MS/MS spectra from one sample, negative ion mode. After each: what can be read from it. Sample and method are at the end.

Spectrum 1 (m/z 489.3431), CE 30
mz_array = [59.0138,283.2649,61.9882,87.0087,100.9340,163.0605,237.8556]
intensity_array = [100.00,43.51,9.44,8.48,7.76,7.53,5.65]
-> Best ion formula, uncertain: C26H49O8-. Another ion of the same compound would help confirm this. Estimated probability 0.84. It comes off at 4.9 min.
Peak assignments: 283.2649 C18H35O2- | 163.0605 C6H11O5- | 87.0087 C3H3O3- | 59.0138 C2H3O2-

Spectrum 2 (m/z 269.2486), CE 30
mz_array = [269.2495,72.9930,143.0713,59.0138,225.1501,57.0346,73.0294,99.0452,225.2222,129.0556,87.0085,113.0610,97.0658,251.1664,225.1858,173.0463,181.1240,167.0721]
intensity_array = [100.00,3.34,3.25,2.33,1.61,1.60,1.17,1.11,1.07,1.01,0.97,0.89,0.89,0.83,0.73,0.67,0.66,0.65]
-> Ion C17H33O2-, likely [M-H]- of C17H34O2; structure open. It comes off at 5.0 min.

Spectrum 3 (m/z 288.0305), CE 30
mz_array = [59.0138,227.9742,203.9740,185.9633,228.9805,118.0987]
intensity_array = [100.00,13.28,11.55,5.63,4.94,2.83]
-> Formula candidates: C11H12Cl2N3O2- (90% of fragment height). The spectrum may be mixed. It comes off at 5.0 min.

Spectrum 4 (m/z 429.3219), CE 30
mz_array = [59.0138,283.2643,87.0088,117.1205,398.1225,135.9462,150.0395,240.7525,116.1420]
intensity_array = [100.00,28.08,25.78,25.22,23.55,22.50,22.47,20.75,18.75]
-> Tentatively Sorbitan stearate, CCCCCCCCCCCCCCCCCC(=O)OCC(O)C1OCC(O)C1O or a related isomer (C24H46O6, [M-H]-). Estimated probability 0.56. The spectrum may be mixed. It comes off at 4.9 min.
Peak assignments: 283.2643 C18H35O2- (loss of C6H10O4) | 87.0088 C3H3O3- | 59.0138 C2H3O2-
Ranked candidates for C24H46O6 [M-H]-: Sorbitan stearate, CCCCCCCCCCCCCCCCCC(=O)OCC(O)C1OCC(O)C1O: 56% | not listed: 44%

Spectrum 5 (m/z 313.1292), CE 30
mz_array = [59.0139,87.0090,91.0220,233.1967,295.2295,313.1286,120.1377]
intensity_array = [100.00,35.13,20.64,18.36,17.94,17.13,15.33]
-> Best ion formula, uncertain: C15H21O7-. A better scan would help confirm this. Estimated probability 0.82. The spectrum may be mixed. It comes off at 5.0 min.
Peak assignments: 313.1286 C15H21O7- (precursor) | 87.0090 C3H3O3- | 59.0139 C2H3O2-

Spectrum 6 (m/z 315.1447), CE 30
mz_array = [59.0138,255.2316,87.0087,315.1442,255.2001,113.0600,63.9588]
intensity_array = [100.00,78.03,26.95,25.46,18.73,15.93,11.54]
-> Best ion formula, uncertain: C15H23O7-. A better scan would help confirm this. Estimated probability 0.84. It comes off at 5.0 min.
Peak assignments: 315.1442 C15H23O7- (precursor) | 113.0600 C6H9O2- | 87.0087 C3H3O3- | 59.0138 C2H3O2-

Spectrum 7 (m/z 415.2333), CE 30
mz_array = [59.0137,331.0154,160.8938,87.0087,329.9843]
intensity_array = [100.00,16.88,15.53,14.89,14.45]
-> Ion C21H35O8-, likely [M+HCOO]- of C20H34O6; structure open. Estimated probability 0.74. The spectrum may be mixed. It comes off at 4.9 min.
Peak assignments: 87.0087 C3H3O3- | 59.0137 C2H3O2-
Ranked candidates for C20H34O6 [M+HCOO]-: Platenolide II, CCC1CC(C)C(O)C=CC=CCC(C)OC(=O)CC(O)C(OC)C1O: 26% | not listed: 74%

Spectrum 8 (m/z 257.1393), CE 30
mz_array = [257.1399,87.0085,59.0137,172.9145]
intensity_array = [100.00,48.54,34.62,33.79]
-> Best ion formula, uncertain: C13H21O5-. Estimated probability 0.82. The spectrum may be mixed. It comes off at 4.9 min.
Peak assignments: 257.1399 C13H21O5- (precursor) | 87.0085 C3H3O3- (loss of C10H18O2) | 59.0137 C2H3O2- (loss of C11H18O3)

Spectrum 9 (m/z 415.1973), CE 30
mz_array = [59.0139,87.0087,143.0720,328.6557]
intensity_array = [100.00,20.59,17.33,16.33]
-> Best ion formula, uncertain: C20H31O9-. Estimated probability 0.71. The spectrum may be mixed. It comes off at 5.0 min.
Peak assignments: 143.0720 C7H11O3- | 87.0087 C3H3O3- | 59.0139 C2H3O2-

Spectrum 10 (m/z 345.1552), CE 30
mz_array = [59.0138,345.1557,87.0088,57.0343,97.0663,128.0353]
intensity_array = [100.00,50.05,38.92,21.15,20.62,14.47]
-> Best ion formula, uncertain: C16H25O8-. Estimated probability 0.81. The spectrum may be mixed. It comes off at 5.0 min.
Peak assignments: 345.1557 C16H25O8- (precursor) | 97.0663 C6H9O- | 87.0088 C3H3O3- | 59.0138 C2H3O2- | 57.0343 C3H5O-

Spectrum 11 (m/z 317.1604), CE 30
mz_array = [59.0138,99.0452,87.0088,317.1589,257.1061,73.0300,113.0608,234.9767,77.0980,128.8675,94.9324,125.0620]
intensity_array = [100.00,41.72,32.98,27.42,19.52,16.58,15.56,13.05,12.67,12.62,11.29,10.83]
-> Best ion formula, uncertain: C15H25O7-. Estimated probability 0.50. It comes off at 5.0 min.
Peak assignments: 317.1589 C15H25O7- (precursor) | 113.0608 C6H9O2- | 99.0452 C5H7O2- | 87.0088 C3H3O3- | 73.0300 C3H5O2- | 59.0138 C2H3O2-

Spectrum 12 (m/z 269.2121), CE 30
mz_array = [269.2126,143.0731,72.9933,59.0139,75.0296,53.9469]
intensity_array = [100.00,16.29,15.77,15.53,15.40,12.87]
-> Best ion formula, uncertain: C16H29O3-. The spectrum may be mixed. It comes off at 4.9 min.

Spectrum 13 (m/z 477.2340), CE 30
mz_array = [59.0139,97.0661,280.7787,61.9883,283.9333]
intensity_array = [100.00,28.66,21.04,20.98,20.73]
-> Best ion formula, uncertain: C22H37O11-. Estimated probability 0.64. The spectrum may be mixed. It comes off at 5.0 min.
Peak assignments: 97.0661 C6H9O- | 59.0139 C2H3O2-

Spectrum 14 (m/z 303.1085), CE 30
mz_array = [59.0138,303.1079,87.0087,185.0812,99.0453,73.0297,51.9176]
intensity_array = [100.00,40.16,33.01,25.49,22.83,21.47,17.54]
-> Ion formula C13H19O8-; adduct and structure open. A better scan would help confirm this. Estimated probability 0.90. The spectrum may be mixed. It comes off at 5.0 min.
Peak assignments: 303.1079 C13H19O8- (precursor) | 185.0812 C9H13O4- (loss of C4H6O4) | 99.0453 C5H7O2- | 87.0087 C3H3O3- | 73.0297 C3H5O2- | 59.0138 C2H3O2-

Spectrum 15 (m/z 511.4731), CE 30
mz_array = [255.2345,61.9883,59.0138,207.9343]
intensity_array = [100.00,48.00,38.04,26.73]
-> Ion formula C32H63O4-; adduct and structure open. A better scan would help confirm this. The spectrum may be mixed. It comes off at 5.0 min.

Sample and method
Organism: Caenorhabditis elegans
Acquired on: Thermo Orbitrap ID-X Tribrid
Sample: material: whole worms (day 1 adults); medium: NGM plates with OP50, 51 mM NaCl; time: day 1 adult; method: negative mode lipidomics, C18; genotype: osm-8(dr170) mutant; sample source: C.Elegans tissue
Dataset: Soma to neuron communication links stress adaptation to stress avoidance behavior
